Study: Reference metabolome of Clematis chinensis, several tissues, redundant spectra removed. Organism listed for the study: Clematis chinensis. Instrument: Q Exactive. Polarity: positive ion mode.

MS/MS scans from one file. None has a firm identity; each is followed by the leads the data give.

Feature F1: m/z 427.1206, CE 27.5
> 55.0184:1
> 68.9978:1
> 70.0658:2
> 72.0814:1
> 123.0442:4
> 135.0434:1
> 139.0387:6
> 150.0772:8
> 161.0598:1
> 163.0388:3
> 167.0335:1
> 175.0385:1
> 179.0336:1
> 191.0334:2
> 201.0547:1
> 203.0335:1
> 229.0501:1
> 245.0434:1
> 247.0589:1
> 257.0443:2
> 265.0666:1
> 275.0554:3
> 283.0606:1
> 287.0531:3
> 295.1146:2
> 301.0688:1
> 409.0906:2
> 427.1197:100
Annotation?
Likely calcium adduct ion: CaC17H27N2O6S+. Confidence 0.56.

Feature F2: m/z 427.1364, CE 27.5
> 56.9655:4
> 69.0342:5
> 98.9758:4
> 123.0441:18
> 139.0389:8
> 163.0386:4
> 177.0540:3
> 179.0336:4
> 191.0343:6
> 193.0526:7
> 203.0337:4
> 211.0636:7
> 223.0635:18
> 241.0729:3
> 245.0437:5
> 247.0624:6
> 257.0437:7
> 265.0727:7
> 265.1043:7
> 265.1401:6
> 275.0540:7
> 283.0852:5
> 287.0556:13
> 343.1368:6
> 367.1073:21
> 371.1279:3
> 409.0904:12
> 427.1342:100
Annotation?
Low-mass fragments fit 123.0441 C7H7O2+, 69.0342 C4H5O+.

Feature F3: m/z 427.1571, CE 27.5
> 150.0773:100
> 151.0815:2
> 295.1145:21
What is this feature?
Tentatively CC(O)C(NC(=O)N(C)c1ncnc2c1ncn2C1OC(CO)C(O)C1O)C(=O)O (C16H22N6O8, [M+H]+). Likely class: Purine nucleosides. Confidence 0.51.
Peaks:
  m/z 150.0773 C6H8N5+
Ranked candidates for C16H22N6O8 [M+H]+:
  CC(O)C(NC(=O)N(C)c1ncnc2c1ncn2C1OC(CO)C(O)C1O)C(=O)O: 0.51
  CN(C(=O)NC1OCC(O)C1O)c1ncnc2c1ncn2C1OC(CO)C(O)C1O: 0.03
  other: 0.46

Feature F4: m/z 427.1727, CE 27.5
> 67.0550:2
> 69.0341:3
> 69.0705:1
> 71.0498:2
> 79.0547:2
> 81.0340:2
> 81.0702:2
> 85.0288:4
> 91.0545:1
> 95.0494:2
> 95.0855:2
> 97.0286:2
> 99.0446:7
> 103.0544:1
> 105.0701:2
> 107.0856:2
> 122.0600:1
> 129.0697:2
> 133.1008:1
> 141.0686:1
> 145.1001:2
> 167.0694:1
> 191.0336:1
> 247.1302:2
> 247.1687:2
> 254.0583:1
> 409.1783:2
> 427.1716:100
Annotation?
Low-mass fragments fit 133.1008 C10H13+, 129.0697 C10H9+, 107.0856 C8H11+, 105.0701 C8H9+, 103.0544 C8H7+, 99.0446 C5H7O2+, 97.0286 C5H5O2+, 95.0855 C7H11+, 95.0494 C6H7O+, 91.0545 C7H7+, 85.0288 C4H5O2+, 81.0702 C6H9+, 81.0340 C5H5O+, 79.0547 C6H7+, 71.0498 C4H7O+, 69.0705 C5H9+, 69.0341 C4H5O+, 67.0550 C5H7+. Ranked ion formulas (unconfirmed): C22H28NaO7+ (score 0.09, explains 87%).

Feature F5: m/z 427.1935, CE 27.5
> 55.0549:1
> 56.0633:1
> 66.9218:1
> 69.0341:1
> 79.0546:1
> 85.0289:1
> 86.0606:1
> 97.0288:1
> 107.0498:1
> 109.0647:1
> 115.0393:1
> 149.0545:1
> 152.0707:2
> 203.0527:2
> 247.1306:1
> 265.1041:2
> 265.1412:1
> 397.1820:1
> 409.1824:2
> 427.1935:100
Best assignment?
Best ion formula, uncertain: C19H32NaO9+. Confidence 0.82.
Peaks:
  m/z 427.1935 precursor
  m/z 409.1824 C19H30NaO8+ (loss of H2O)
  m/z 397.1820 C18H30NaO8+ (loss of CH2O)
  m/z 265.1412 C13H22NaO4+
  m/z 265.1041 C12H18NaO5+
  m/z 247.1306 C13H20NaO3+
  m/z 203.0527 C6H12NaO6+
  m/z 115.0393 C5H7O3+
  m/z 109.0647 C7H9O+
  m/z 107.0498 C7H7O+
  m/z 97.0288 C5H5O2+
  m/z 85.0289 C4H5O2+
  m/z 79.0546 C6H7+
  m/z 69.0341 C4H5O+
  m/z 55.0549 C4H7+

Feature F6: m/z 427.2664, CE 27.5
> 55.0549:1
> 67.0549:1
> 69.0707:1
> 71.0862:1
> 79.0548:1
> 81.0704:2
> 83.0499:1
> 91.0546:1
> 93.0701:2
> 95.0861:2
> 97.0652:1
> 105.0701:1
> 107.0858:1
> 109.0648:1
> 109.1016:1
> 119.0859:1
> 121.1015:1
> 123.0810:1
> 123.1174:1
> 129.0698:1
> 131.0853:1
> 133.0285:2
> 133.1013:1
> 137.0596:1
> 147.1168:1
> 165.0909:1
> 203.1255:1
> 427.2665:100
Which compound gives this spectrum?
Low-mass fragments fit 147.1168 C11H15+, 133.1013 C10H13+, 131.0853 C10H11+, 129.0698 C10H9+, 123.1174 C9H15+, 123.0810 C8H11O+, 121.1015 C9H13+, 119.0859 C9H11+, 109.1016 C8H13+, 109.0648 C7H9O+, 107.0858 C8H11+, 105.0701 C8H9+, 97.0652 C6H9O+, 95.0861 C7H11+, 93.0701 C7H9+, 91.0546 C7H7+, 83.0499 C5H7O+, 81.0704 C6H9+, 79.0548 C6H7+, 71.0862 C5H11+, 67.0549 C5H7+, 55.0549 C4H7+.

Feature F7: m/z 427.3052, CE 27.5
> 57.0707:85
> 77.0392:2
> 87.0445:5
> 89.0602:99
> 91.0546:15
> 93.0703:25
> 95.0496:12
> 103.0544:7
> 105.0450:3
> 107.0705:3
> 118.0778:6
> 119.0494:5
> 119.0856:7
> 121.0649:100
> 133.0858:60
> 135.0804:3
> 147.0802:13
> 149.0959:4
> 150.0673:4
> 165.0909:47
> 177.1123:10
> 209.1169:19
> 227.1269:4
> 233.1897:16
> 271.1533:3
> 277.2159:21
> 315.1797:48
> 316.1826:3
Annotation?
Tentatively CC(C)(C)CC(C)(C)c1ccc(OCCOCCOCCOCCOCCO)cc1 (C24H42O6, [M+H]+). Likely class: Benzene and substituted derivatives. Confidence 0.69.
Peaks:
  m/z 315.1797 C16H27O6+
  m/z 277.2159 C18H29O2+
  m/z 233.1897 C16H25O+
  m/z 209.1169 C12H17O3+
  m/z 165.0909 C10H13O2+
  m/z 147.0802 C10H11O+
  m/z 121.0649 C8H9O+
  m/z 119.0856 C9H11+
  m/z 119.0494 C8H7O+
  m/z 103.0544 C8H7+
  m/z 95.0496 C6H7O+
  m/z 93.0703 C7H9+
  m/z 91.0546 C7H7+
  m/z 87.0445 C4H7O2+
  m/z 57.0707 C4H9+
Ranked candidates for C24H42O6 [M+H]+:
  CC(C)(C)CC(C)(C)c1ccc(OCCOCCOCCOCCOCCO)cc1: 0.69
  other: 0.31

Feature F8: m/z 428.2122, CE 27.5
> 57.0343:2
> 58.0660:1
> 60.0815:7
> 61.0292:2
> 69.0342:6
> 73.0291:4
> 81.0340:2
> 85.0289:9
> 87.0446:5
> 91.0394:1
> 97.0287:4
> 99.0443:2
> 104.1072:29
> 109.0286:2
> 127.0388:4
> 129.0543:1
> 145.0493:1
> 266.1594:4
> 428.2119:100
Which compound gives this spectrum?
Losses from the precursor: C6H10O5 to 266.1594, C12H20O10 to 104.1072. Ranked ion formulas (unconfirmed): C17H34NO11+ (score 0.88, explains 100%). Assuming C17H34NO11+: fragments: 266.1594 C11H24NO6+, 127.0388 C6H7O3+, 109.0286 C6H5O2+, 99.0443 C5H7O2+, 97.0287 C5H5O2+, 87.0446 C4H7O2+, 85.0289 C4H5O2+, 81.0340 C5H5O+, 73.0291 C3H5O2+, 69.0342 C4H5O+, 61.0292 C2H5O2+, 57.0343 C3H5O+.

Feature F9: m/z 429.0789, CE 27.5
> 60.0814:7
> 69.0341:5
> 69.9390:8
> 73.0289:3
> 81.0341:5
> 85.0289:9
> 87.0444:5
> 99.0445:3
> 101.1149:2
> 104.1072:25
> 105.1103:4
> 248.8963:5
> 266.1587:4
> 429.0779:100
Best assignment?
Low-mass fragments fit 104.1072 C5H14NO+, 99.0445 C5H7O2+, 87.0444 C4H7O2+, 85.0289 C4H5O2+, 81.0341 C5H5O+, 73.0289 C3H5O2+, 69.0341 C4H5O+, 60.0814 C3H10N+.

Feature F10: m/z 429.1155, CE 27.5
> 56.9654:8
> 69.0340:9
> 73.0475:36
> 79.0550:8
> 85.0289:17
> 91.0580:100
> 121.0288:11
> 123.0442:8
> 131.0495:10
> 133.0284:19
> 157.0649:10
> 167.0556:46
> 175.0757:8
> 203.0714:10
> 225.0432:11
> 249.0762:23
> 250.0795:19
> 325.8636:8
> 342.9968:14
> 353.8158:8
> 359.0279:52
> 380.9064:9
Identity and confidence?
Reads as siloxane background ion. Confidence 0.95.

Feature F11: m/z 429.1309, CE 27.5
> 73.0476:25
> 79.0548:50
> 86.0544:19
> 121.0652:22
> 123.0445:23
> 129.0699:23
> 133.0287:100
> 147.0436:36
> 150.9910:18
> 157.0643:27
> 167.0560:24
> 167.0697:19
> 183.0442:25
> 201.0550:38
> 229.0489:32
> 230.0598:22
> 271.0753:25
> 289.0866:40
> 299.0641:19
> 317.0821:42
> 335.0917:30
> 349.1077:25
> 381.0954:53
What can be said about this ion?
Low-mass fragments fit 129.0699 C10H9+, 123.0445 C7H7O2+, 121.0652 C8H9O+, 79.0548 C6H7+.

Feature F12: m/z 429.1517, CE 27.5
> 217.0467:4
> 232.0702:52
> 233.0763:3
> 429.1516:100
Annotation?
Tentatively COc1cc(C(O)C(CO)Oc2c(OC)cc(C=CCO)cc2OC)ccc1O (C21H26O8, [M+Na]+). Confidence 0.60.
Peaks:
  m/z 429.1516 precursor
  m/z 232.0702 C11H13NaO4+•
  m/z 217.0467 C10H10NaO4+
Ranked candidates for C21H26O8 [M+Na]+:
  COc1cc(C(O)C(CO)Oc2c(OC)cc(C=CCO)cc2OC)ccc1O: 0.60
  COc1ccc(C(O)C(CO)Oc2c(OC)cc(C=CCO)cc2OC)cc1O: 0.04
  other: 0.36

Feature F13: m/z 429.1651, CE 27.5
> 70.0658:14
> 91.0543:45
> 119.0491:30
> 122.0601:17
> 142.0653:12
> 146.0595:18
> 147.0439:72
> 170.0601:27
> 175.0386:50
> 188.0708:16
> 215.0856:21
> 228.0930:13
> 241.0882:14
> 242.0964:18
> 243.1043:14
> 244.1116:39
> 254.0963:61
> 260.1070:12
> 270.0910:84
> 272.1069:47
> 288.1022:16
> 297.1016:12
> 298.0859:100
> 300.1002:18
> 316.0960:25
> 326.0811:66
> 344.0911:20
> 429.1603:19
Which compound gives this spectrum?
Ranked ion formulas (unconfirmed): C22H25N2O7+ (score 0.68, explains 96%). The first would be C22H24N2O7 as [M+H]+. Assuming C22H25N2O7+: assigned ions: 344.0911 C21H14NO4+, 326.0811 C21H12NO3+, 316.0960 C20H14NO3+, 298.0859 C20H12NO2+, 297.1016 C20H13N2O+, 288.1022 C19H14NO2+, 272.1069 C19H14NO+, 270.0910 C19H12NO+, 260.1070 C18H14NO+, 254.0963 C19H12N+, 244.1116 C18H14N+, 215.0856 C17H11+, 188.0708 C11H10NO2+, 175.0386 C10H7O3+, 170.0601 C11H8NO+, 147.0439 C9H7O2+, 146.0595 C9H8NO+, 142.0653 C10H8N+, 122.0601 C7H8NO+, 119.0491 C8H7O+, 91.0543 C7H7+, 70.0658 C4H8N+.

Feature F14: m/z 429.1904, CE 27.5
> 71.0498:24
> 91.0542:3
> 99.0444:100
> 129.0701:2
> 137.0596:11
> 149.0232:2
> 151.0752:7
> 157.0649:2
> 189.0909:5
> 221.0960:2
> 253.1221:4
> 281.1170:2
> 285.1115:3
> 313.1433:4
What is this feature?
Best ion formula, uncertain: C24H29O7+. Confidence 0.83.
Peaks:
  m/z 313.1433 C19H21O4+
  m/z 253.1221 C17H17O2+
  m/z 189.0909 C12H13O2+
  m/z 151.0752 C9H11O2+
  m/z 137.0596 C8H9O2+
  m/z 99.0444 C5H7O2+
  m/z 71.0498 C4H7O+

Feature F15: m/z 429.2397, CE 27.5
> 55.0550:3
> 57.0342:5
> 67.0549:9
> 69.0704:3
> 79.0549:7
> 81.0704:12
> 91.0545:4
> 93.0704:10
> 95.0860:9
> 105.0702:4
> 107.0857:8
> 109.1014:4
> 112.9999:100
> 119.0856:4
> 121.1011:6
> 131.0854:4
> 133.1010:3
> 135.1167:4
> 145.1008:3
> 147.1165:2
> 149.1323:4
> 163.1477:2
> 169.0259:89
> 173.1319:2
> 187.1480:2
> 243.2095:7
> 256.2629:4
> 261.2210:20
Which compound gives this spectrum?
Ranked ion formulas (unconfirmed): C22H38O6P+ (score 0.68, explains 93%); C27H34NaO3+ (score 0.10, explains 97%). The first would be C22H37O6P as [M+H]+. Assuming C22H38O6P+: peaks explained: 261.2210 C18H29O+, 169.0259 C4H10O5P+, 149.1323 C11H17+, 135.1167 C10H15+, 121.1011 C9H13+, 119.0856 C9H11+, 112.9999 CH6O4P+, 107.0857 C8H11+, 105.0702 C8H9+, 95.0860 C7H11+, 93.0704 C7H9+, 91.0545 C7H7+, 81.0704 C6H9+, 79.0549 C6H7+, 67.0549 C5H7+, 57.0342 C3H5O+.

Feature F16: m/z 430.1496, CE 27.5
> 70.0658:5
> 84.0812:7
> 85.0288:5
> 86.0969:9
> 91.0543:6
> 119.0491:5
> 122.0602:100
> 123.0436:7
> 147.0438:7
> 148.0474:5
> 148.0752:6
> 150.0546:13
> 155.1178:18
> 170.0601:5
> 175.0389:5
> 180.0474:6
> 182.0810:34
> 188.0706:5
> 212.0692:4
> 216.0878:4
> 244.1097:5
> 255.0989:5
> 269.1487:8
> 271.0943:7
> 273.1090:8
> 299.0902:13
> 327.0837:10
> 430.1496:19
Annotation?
Low-mass fragments fit 122.0602 C7H8NO+, 91.0543 C7H7+, 86.0969 C5H12N+, 84.0812 C5H10N+.

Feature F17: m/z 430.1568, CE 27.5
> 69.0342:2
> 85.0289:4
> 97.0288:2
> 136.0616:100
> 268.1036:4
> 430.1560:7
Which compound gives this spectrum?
[M+H]+ of C16H23N5O9; a weak lead is Nc1ncnc2c1ncn2C1OC(CO)C(OC2OC(CO)C(O)C(O)C2O)C1O or something close to it. Likely class: Purine nucleosides. Confidence 0.51.
Peaks:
  m/z 430.1560 precursor
  m/z 136.0616 C5H6N5+
  m/z 85.0289 C4H5O2+
Ranked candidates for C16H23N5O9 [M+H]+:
  Nc1ncnc2c1ncn2C1OC(CO)C(OC2OC(CO)C(O)C(O)C2O)C1O: 0.24
  Nc1ncnc2c1ncn2C1OC(COC2OC(CO)C(O)C(O)C2O)C(O)C1O (in silico): 0.07
  other: 0.69

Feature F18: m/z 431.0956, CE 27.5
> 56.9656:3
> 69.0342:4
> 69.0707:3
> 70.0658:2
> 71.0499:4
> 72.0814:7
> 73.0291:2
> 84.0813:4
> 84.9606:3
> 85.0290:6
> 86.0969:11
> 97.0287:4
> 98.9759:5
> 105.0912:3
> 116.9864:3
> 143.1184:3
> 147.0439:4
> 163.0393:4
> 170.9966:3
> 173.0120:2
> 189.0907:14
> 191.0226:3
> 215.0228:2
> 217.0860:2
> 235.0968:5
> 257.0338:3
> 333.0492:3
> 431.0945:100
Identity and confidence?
Low-mass fragments fit 143.1184 C7H15N2O+, 105.0912 C5H13O2+, 97.0287 C5H5O2+, 86.0969 C5H12N+, 85.0290 C4H5O2+, 84.0813 C5H10N+, 73.0291 C3H5O2+, 72.0814 C4H10N+, 71.0499 C4H7O+, 70.0658 C4H8N+, 69.0707 C5H9+, 69.0342 C4H5O+.

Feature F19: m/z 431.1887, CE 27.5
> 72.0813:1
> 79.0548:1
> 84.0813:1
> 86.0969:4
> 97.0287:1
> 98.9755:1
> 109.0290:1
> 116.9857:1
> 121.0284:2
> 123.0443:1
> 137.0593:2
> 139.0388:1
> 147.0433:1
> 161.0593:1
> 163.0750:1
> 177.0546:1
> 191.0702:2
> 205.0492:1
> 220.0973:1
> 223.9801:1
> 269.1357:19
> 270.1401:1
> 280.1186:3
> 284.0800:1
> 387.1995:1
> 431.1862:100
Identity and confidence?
Losses from the precursor: C6H10O5 to 269.1357. Low-mass fragments fit 123.0443 C7H7O2+, 86.0969 C5H12N+.
